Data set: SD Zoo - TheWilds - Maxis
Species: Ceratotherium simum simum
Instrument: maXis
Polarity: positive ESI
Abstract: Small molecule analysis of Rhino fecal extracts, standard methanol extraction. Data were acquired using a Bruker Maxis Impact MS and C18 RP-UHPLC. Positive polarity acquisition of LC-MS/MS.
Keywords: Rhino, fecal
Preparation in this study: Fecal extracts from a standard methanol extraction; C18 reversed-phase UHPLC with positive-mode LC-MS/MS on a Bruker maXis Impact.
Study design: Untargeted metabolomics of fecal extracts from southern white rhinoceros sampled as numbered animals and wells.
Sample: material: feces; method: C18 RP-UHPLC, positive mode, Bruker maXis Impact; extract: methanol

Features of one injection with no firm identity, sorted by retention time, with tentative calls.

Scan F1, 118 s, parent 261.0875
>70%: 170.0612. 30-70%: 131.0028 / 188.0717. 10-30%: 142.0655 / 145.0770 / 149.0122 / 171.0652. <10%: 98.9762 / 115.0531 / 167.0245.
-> Tentatively O=C(O)C1Cc2c([nH]c3ccccc23)C(C(=O)O)N1 (C13H12N2O4, [M+H]+).
Structure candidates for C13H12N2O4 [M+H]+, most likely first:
O=C(O)C1Cc2c([nH]c3ccccc23)C(C(=O)O)N1: 0.56
something else: 0.44
Annotated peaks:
m/z 188.0717 C11H10NO2+
m/z 170.0612 C11H8NO+
m/z 145.0770 C9H9N2+
m/z 142.0655 C10H8N+

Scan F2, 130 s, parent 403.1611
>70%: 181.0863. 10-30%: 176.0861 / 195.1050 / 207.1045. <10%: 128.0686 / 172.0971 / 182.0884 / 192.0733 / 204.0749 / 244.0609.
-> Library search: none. Formula candidates: C20H24FN4O2S+ (score 0.83, explains 95%). The first would be C20H23FN4O2S as [M+H]+. If C20H24FN4O2S+: peaks explained: 244.0609 C14H11FNS+, 207.1045 C10H12FN4+, 195.1050 C9H12FN4+, 176.0861 C6H14N3OS+.

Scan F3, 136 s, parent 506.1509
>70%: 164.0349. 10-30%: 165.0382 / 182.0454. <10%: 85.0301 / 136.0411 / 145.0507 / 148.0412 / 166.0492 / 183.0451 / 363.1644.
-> [M+H]+ of C20H27NO14; probably DIBOA + O-Hex-Hex, O=C1C(OC2OC(CO)C(OC3OC(CO)C(O)C(O)C3O)C(O)C2O)Oc2ccccc2N1O or a near isomer.
Structure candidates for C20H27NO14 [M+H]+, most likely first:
DIBOA + O-Hex-Hex, O=C1C(OC2OC(CO)C(OC3OC(CO)C(O)C(O)C3O)C(O)C2O)Oc2ccccc2N1O: 0.18
O=C1C(OC2OC(COC3OC(CO)C(O)C(O)C3O)C(O)C(O)C2O)Oc2ccccc2N1O (in silico): 0.04
something else: 0.78
Annotated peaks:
m/z 182.0454 C8H8NO4+
m/z 164.0349 C8H6NO3+

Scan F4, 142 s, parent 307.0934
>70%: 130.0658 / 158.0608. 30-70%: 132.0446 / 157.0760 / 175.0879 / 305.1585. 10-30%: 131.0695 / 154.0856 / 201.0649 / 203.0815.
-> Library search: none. Formula candidates: C14H15N2O6+ (score 0.68, explains 78%). The first would be C14H14N2O6 as [M+H]+. If C14H15N2O6+: main product ions: 203.0815 C11H11N2O2+, 175.0879 C10H11N2O+, 158.0608 C10H8NO+, 157.0760 C10H9N2+, 132.0446 C8H6NO+, 130.0658 C9H8N+.

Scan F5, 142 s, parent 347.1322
>70%: 153.0553 / 185.0807. 30-70%: 154.0621 / 301.1283. 10-30%: 105.0341 / 125.0587 / 239.0808 / 302.1285 / 329.1193 / 345.1475.
-> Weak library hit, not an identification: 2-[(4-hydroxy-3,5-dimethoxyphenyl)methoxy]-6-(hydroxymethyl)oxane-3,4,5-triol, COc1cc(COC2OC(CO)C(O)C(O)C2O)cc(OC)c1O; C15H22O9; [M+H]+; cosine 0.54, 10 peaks. No confident formula. Losses from the precursor: CH2O2 to 301.1283, C6H10O5 to 185.0807.

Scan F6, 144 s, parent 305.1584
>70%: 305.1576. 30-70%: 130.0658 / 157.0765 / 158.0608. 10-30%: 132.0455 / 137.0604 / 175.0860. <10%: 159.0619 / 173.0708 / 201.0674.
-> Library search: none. No confident formula.

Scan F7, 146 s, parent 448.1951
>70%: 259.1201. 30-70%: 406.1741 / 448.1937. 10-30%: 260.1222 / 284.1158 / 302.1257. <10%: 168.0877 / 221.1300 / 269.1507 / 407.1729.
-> Tentatively NC1=NC2NCC(CNc3ccc(C(=O)NC(CCC(=O)O)C(=O)O)cc3)NC2C(=O)N1 (C19H25N7O6, [M+H]+).
Structure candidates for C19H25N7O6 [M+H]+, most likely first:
NC1=NC2NCC(CNc3ccc(C(=O)NC(CCC(=O)O)C(=O)O)cc3)NC2C(=O)N1: 0.57
something else: 0.43
Annotated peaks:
m/z 448.1937 C19H26N7O6+ (precursor)
m/z 406.1741 C18H24N5O6+
m/z 302.1257 C14H16N5O3+
m/z 269.1507 C13H21N2O4+
m/z 221.1300 C12H17N2O2+
m/z 168.0877 C5H14NO5+

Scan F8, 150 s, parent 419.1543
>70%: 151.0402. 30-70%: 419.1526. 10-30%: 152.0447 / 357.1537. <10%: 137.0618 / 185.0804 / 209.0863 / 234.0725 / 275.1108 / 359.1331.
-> C16H28NaO11+; most likely C16H28O11 as [M+Na]+. No structure assigned.
Annotated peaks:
m/z 419.1526 C16H28NaO11+ (precursor)
m/z 359.1331 C14H24NaO9+
m/z 357.1537 C15H26NaO8+
m/z 275.1108 C10H20NaO7+
m/z 185.0804 C7H14NaO4+
m/z 151.0402 C8H7O3+

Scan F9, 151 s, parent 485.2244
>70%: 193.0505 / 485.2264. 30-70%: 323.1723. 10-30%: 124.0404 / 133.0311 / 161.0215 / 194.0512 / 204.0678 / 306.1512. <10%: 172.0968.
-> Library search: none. No confident formula. Losses from the precursor: C6H10O5 to 323.1723. Low-mass fragments fit 124.0404 C6H6NO2+.

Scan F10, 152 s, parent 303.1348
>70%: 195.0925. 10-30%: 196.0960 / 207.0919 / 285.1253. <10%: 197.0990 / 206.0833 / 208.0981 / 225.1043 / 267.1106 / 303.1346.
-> Tentatively Aspergillspin B, OCC(O)C(O)CC(O)c1nccc2c1[nH]c1ccccc12 (C16H18N2O4, [M+H]+). Likely class: Harmala alkaloids.
Structure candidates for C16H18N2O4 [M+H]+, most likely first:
Aspergillspin B, OCC(O)C(O)CC(O)c1nccc2c1[nH]c1ccccc12: 0.63
something else: 0.37
Annotated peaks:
m/z 303.1346 C16H19N2O4+ (precursor)
m/z 285.1253 C16H17N2O3+
m/z 225.1043 C14H13N2O+
m/z 207.0919 C14H11N2+
m/z 206.0833 C11H12NO3+
m/z 195.0925 C13H11N2+

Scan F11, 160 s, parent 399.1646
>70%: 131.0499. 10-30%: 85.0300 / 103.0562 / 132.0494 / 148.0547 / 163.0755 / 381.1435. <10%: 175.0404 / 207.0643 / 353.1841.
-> Tentative composition C19H27O9+. This scan alone may not settle the call.
Annotated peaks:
m/z 175.0404 C10H7O3+
m/z 163.0755 C10H11O2+
m/z 131.0499 C9H7O+

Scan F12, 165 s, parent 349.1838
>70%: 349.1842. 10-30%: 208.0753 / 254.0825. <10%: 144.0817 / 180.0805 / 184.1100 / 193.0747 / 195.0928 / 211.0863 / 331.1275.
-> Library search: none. No confident formula. Low-mass fragments fit 144.0817 C10H10N+.

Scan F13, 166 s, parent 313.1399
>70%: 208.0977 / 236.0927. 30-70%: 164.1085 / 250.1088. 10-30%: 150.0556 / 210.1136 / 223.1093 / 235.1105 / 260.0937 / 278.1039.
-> C14H21N2O6+; most likely C14H20N2O6 as [M+H]+. No structure assigned.
Annotated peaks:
m/z 278.1039 C14H16NO5+
m/z 260.0937 C14H14NO4+
m/z 250.1088 C13H16NO4+
m/z 236.0927 C12H14NO4+
m/z 223.1093 C11H15N2O3+
m/z 210.1136 C11H16NO3+
m/z 208.0977 C11H14NO3+
m/z 164.1085 C10H14NO+
m/z 150.0556 C8H8NO2+

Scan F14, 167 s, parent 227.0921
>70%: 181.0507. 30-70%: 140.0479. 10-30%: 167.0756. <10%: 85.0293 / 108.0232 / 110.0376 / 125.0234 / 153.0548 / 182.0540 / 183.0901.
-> C11H15O5+; most likely C11H14O5 as [M+H]+. No structure assigned.
Annotated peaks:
m/z 181.0507 C9H9O4+
m/z 153.0548 C8H9O3+
m/z 140.0479 C7H8O3+•
m/z 125.0234 C6H5O3+
m/z 85.0293 C4H5O2+

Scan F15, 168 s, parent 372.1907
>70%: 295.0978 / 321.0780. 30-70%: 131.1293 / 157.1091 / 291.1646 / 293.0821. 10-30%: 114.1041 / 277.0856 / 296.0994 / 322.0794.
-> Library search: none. No confident formula. Low-mass fragments fit 157.1091 C6H13N4O+, 131.1293 C5H15N4+.

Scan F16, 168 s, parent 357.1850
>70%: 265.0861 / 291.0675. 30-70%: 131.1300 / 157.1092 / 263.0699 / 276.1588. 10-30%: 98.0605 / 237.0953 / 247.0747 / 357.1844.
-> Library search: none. No confident formula. Low-mass fragments fit 131.1300 C5H15N4+.

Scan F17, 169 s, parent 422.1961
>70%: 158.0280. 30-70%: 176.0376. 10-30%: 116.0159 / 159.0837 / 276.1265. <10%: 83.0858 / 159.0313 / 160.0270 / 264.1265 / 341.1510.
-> C17H32N3O7S+; most likely C17H31N3O7S as [M+H]+. No structure assigned.
Annotated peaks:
m/z 276.1265 C12H22NO4S+
m/z 264.1265 C11H22NO4S+
m/z 158.0280 C6H8NO2S+
m/z 83.0858 C6H11+

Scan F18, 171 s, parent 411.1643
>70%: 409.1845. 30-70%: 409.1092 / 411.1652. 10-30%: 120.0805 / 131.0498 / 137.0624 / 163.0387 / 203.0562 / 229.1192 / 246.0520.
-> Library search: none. No confident formula. Low-mass fragments fit 120.0805 C8H10N+.

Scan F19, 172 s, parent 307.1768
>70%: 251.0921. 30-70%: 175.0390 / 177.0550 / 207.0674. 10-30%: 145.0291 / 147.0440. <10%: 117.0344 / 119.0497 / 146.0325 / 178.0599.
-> Tentative composition C15H23N4O3+. This spectrum alone may not be enough to confirm it.
Structure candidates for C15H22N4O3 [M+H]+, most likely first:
Feruloyl agmatine, COc1cc(C=CC(=O)NCCCCNC(=N)N)ccc1O: 0.36
COc1cc(C=CC(=O)NC(N)=NCCCCN)ccc1O: 0.03
something else: 0.61
Annotated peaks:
m/z 177.0550 C10H9O3+
m/z 175.0390 C10H7O3+
m/z 147.0440 C9H7O2+
m/z 145.0291 C9H5O2+
m/z 119.0497 C8H7O+
m/z 117.0344 C8H5O+

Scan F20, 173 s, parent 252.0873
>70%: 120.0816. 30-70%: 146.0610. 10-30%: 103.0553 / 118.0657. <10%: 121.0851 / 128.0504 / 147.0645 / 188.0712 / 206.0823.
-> Tentatively n-carboxyacetyl-d-phenylalanine, O=C(O)CC(=O)NC(Cc1ccccc1)C(=O)O (C12H13NO5, [M+H]+).
Structure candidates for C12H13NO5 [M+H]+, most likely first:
n-carboxyacetyl-d-phenylalanine, O=C(O)CC(=O)NC(Cc1ccccc1)C(=O)O: 0.52
something else: 0.48
Annotated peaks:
m/z 206.0823 C11H12NO3+
m/z 188.0712 C11H10NO2+
m/z 146.0610 C9H8NO+
m/z 128.0504 C9H6N+
m/z 120.0816 C8H10N+
m/z 118.0657 C8H8N+
m/z 103.0553 C8H7+

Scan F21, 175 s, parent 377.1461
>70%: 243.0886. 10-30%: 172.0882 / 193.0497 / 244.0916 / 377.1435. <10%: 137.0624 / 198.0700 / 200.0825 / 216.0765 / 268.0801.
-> [M+H]+ of C17H20N4O6, probably Riboflavin, Cc1cc2nc3c(=O)[nH]c(=O)nc-3n(CC(O)C(O)C(O)CO)c2cc1C.
Structure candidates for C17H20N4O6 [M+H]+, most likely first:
Riboflavin, Cc1cc2nc3c(=O)[nH]c(=O)nc-3n(CC(O)C(O)C(O)CO)c2cc1C: 0.89
something else: 0.11
Annotated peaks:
m/z 200.0825 C11H10N3O+
m/z 193.0497 C10H9O4+
m/z 172.0882 C10H10N3+

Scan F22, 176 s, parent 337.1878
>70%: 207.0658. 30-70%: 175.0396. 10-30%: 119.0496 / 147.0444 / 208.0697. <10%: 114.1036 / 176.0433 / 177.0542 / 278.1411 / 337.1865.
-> Tentatively Sinapoylagmatine, COc1cc(C=CC(=O)NCCCCN=C(N)N)cc(OC)c1O (C16H24N4O4, [M+H]+).
Structure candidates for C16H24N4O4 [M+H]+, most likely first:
Sinapoylagmatine, COc1cc(C=CC(=O)NCCCCN=C(N)N)cc(OC)c1O: 0.66
something else: 0.34
Annotated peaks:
m/z 337.1865 C16H25N4O4+ (precursor)
m/z 207.0658 C11H11O4+
m/z 175.0396 C10H7O3+
m/z 147.0444 C9H7O2+
m/z 119.0496 C8H7O+

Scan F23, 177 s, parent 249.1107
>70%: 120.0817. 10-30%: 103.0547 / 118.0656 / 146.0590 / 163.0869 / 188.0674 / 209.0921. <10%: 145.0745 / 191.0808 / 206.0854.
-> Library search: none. No confident formula. Low-mass fragments fit 120.0817 C8H10N+, 118.0656 C8H8N+, 103.0547 C8H7+. Commonly read as 120.0817 (phenylalanine immonium), though other structures fit.

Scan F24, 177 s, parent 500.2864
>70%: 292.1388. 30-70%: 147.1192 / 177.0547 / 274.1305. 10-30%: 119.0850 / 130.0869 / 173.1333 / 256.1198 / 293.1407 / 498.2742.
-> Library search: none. No confident formula. Low-mass fragments fit 173.1333 C13H17+.

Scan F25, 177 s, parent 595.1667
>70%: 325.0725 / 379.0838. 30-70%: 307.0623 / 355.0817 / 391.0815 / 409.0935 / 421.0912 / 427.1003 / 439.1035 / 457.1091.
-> Ion formula C27H31O15+; adduct and structure open. This scan alone may not settle the call.

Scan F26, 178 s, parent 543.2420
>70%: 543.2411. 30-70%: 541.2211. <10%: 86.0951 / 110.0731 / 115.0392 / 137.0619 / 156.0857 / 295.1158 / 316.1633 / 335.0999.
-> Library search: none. No confident formula. Low-mass fragments fit 115.0392 C5H7O3+.

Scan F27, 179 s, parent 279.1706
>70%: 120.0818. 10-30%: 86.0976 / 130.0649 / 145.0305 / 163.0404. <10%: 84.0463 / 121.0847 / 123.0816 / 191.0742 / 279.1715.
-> C15H23N2O3+; most likely C15H22N2O3 as [M+H]+. No structure assigned.
Annotated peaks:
m/z 279.1715 C15H23N2O3+ (precursor)
m/z 163.0404 C9H7O3+
m/z 130.0649 C9H8N+
m/z 123.0816 C8H11O+
m/z 120.0818 C8H10N+
m/z 86.0976 C5H12N+

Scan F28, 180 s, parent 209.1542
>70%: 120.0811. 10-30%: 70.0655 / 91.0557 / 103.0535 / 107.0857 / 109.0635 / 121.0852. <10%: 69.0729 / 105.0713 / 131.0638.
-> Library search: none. No confident formula. Low-mass fragments fit 107.0857 C8H11+, 105.0713 C8H9+.

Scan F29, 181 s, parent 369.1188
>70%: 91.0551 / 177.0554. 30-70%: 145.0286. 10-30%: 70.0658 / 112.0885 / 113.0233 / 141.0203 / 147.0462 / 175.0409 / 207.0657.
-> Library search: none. No confident formula. Losses from the precursor: C6H10O5 to 207.0657. Low-mass fragments fit 113.0233 C5H5O3+, 91.0551 C7H7+, 70.0658 C4H8N+. Commonly read as 91.0551 (benzyl or tropylium), 70.0658 (proline immonium), though other structures fit.

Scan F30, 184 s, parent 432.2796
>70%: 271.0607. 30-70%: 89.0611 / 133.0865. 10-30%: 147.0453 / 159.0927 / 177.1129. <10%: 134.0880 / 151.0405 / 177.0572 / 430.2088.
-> Tentative composition C18H42NO10+. This scan alone may not settle the call. Much of the strong signal is not assigned to this ion.
